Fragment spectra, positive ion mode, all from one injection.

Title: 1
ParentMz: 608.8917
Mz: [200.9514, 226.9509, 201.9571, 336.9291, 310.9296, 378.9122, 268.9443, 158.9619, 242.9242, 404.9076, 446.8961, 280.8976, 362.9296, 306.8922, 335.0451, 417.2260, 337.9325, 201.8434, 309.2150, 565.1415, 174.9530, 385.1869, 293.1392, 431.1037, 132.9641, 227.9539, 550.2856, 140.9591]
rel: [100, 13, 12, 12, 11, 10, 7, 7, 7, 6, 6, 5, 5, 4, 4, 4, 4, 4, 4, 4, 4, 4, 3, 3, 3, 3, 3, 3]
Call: Reads as inorganic or metal-containing ion. A better scan would help confirm this. Eluted at 788 s.

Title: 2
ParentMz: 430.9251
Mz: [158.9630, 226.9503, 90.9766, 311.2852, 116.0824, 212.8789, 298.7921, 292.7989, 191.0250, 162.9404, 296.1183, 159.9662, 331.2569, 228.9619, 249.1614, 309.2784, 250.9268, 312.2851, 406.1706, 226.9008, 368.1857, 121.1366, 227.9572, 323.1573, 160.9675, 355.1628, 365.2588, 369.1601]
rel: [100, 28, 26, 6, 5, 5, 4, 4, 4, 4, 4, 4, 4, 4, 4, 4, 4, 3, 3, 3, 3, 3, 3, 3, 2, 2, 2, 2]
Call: Reads as inorganic or metal-containing ion. Eluted at 789 s.

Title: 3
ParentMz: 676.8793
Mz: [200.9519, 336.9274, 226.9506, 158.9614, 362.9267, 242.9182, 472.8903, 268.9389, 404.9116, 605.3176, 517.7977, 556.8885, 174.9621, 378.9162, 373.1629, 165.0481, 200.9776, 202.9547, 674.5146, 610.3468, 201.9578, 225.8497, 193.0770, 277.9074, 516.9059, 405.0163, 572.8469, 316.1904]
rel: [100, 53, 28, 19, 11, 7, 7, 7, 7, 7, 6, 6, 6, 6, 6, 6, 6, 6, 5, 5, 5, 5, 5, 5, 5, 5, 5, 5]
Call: Reads as inorganic or metal-containing ion. A better scan would help confirm this. Eluted at 790 s.

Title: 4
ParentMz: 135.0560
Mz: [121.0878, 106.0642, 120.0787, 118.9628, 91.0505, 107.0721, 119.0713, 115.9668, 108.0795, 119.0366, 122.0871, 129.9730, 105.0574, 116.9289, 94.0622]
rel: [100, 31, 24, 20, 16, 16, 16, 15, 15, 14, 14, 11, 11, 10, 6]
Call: Tentative composition C7H7N2O+. The call may need more than this one scan. Much of the strong signal is not assigned to this ion. Eluted at 820 s.

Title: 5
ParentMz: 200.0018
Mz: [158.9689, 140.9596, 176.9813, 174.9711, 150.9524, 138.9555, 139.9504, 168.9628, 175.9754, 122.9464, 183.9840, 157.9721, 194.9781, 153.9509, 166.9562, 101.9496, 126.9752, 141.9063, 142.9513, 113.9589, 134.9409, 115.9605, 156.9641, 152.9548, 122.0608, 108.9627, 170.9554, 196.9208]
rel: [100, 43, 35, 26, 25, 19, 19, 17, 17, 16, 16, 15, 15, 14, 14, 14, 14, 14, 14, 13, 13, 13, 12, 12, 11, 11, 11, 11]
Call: Reads as inorganic or metal-containing ion. A better scan would help confirm this. Eluted at 839 s.

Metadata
Organism: Acropora yongei
Instrument: maXis
Preparation in this study: Coral tissue extracted in 70% methanol, amitriptyline standard added, methanol blanks on 96-well plates; UPLC C18 with maXis Q-TOF, positive ESI, data-dependent MS/MS.
Sample metadata: material: coral tissue extract; method: C18 UPLC, positive ESI, maXis Q-TOF; extract: 70% methanol
Study: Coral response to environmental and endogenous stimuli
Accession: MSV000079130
